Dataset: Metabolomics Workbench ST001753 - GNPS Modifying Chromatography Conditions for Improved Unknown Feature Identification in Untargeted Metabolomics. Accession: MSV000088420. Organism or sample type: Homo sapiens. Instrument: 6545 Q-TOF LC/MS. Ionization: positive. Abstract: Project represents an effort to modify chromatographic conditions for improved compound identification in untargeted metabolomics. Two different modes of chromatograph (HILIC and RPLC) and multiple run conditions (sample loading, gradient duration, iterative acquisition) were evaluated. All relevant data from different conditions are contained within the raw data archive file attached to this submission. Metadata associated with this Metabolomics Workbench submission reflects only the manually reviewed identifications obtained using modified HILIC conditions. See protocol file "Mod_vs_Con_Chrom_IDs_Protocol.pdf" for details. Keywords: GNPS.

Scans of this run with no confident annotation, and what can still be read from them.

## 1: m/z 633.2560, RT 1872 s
633.254 999 C33H37N4O9+ precursor; 615.241 14 C33H35N4O8+; 515.224 13; 430.166 6; 429.166 65; 427.150 44; 411.151 13 C17H23N4O8+; 383.154 6; 333.141 14 C12H21N4O7+; 328.142 5; 327.129 17 C13H19N4O6+; 326.125 11; 317.111 7; 315.131 10; 302.120 5; 301.120 22; 300.145 18 C14H22NO6+; 299.138 183 C17H19N2O3+; 287.137 11; 286.128 8 C13H20NO6+; 285.120 6; 271.104 7; 255.111 8 C15H15N2O2+; 227.116 6; 205.096 14 C11H13N2O2+; 187.086 6
Result: Tentative composition C33H37N4O9+. (p = 0.66)

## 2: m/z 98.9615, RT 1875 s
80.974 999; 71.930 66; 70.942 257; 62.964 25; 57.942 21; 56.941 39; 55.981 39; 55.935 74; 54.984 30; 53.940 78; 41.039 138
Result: Reads as inorganic or metal-containing ion. (p = 0.80)

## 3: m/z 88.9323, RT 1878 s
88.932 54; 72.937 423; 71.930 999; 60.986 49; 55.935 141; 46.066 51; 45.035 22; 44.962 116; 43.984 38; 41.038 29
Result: Reads as inorganic or metal-containing ion. (p = 0.80)

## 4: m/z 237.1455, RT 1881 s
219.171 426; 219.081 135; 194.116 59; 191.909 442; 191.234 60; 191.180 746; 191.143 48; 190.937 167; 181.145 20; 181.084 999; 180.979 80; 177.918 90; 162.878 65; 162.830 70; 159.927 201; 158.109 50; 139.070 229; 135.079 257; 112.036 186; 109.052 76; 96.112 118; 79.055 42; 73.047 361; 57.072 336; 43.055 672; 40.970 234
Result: Neutral losses: C4H8 to 181.084. By mass alone: 43.055 C3H7+. Formula: undetermined. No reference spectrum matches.

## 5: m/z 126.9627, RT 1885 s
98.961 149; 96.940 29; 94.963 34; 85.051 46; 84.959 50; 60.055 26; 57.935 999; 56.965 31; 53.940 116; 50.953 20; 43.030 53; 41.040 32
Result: Reads as inorganic or metal-containing ion. (p = 0.80)

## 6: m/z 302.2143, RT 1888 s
275.197 172; 256.114 209; 239.964 276; 239.889 181; 227.808 249; 212.944 125; 207.172 506; 189.164 825 C14H21+; 187.146 158; 184.863 69; 181.019 123; 167.891 67; 165.163 697 C12H21+; 163.146 359; 162.980 103; 161.128 370; 140.110 90; 133.104 127 C7H17S+; 123.043 161 C7H7O2+; 112.100 660; 109.103 346; 107.086 271 C8H11+; 97.946 75; 97.100 180 C7H13+; 97.063 229; 95.086 999 C7H11+; 93.069 330 C7H9+; 85.100 285 C6H13+; 83.085 824 C6H11+; 81.914 59; 81.070 711 C6H9+; 80.050 195 C5H6N+; 71.085 315 C5H11+; 69.069 470 C5H9+; 67.053 458 C5H7+; 57.069 224 C4H9+
Result: Tentative composition C16H32NO2S+. A better scan would help confirm this. (p = 0.79)

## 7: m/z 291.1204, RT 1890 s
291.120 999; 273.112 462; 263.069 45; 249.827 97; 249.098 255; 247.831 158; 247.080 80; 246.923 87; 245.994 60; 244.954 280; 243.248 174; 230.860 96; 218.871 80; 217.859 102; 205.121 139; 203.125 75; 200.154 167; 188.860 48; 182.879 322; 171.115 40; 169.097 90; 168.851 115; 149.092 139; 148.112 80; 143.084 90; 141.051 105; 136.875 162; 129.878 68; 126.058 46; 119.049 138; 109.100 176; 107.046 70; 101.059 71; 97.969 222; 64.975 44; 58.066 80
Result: Tentative composition C14H20NaO5+.

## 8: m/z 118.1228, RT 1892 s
118.122 139 C6H16NO+ precursor; 100.112 266 C6H14N+; 76.934 51; 74.097 161 C4H12N+; 73.938 44; 72.937 80; 72.081 426 C4H10N+; 71.929 32; 59.073 999; 58.066 663 C3H8N+; 46.065 35; 45.034 179 C2H5O+; 44.050 530 C2H6N+
Result: [M+H]+ of C6H15NO, probably N,N-Diethylethanolamine, CCN(CC)CCO. (p = 0.80).
Candidates for C6H15NO [M+H]+, with the chance of each: N,N-Diethylethanolamine, CCN(CC)CCO: 0.80; other: 0.20

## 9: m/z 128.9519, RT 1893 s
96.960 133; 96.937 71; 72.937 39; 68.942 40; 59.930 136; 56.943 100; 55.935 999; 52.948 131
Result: Reads as inorganic or metal-containing ion. (p = 0.80)

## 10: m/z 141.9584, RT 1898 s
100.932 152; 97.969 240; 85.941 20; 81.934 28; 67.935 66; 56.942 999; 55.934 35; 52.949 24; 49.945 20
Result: Reads as inorganic or metal-containing ion. (p = 0.80)

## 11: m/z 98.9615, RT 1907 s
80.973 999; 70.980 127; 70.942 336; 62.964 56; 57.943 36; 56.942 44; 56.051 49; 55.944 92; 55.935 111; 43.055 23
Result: Reads as inorganic or metal-containing ion. (p = 0.80)

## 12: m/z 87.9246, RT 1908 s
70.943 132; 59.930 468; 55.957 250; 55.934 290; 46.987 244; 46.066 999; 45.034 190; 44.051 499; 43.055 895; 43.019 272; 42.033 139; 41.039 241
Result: Neutral losses: CO to 59.930. Formula: undetermined. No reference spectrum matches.

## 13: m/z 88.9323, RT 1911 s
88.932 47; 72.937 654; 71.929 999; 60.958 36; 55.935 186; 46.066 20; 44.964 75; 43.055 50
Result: Reads as inorganic or metal-containing ion. (p = 0.80)

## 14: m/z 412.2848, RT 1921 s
412.282 999 C26H38NO3+ precursor; 395.249 93; 358.240 88; 341.247 282 C23H33O2+; 337.252 789 C24H33O+; 320.241 149; 319.242 379 C24H31+; 309.255 188 C23H33+; 281.051 87; 269.183 96; 257.187 93; 242.196 87; 241.193 290; 241.134 98; 227.177 103; 225.165 126 C17H21+; 214.165 101; 213.160 283; 212.127 120 C11H18NO3+; 211.145 213; 210.140 114; 209.132 205 C16H17+; 202.945 141; 201.164 125 C15H21+; 199.147 213 C15H19+; 185.134 101; 175.113 92; 159.116 435 C12H15+; 158.083 211; 156.063 85; 133.100 375 C10H13+; 85.066 115 C5H9O+; 83.084 134; 81.069 132 C6H9+; 76.039 297 C2H6NO2+; 57.069 130 C4H9+
Result: Ion C26H38NO3+, likely [M+H-2H2O]+ of C26H41NO5; structure open. (p = 0.82)

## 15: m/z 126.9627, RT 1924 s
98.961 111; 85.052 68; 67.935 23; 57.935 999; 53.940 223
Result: Reads as inorganic or metal-containing ion. (p = 0.80)
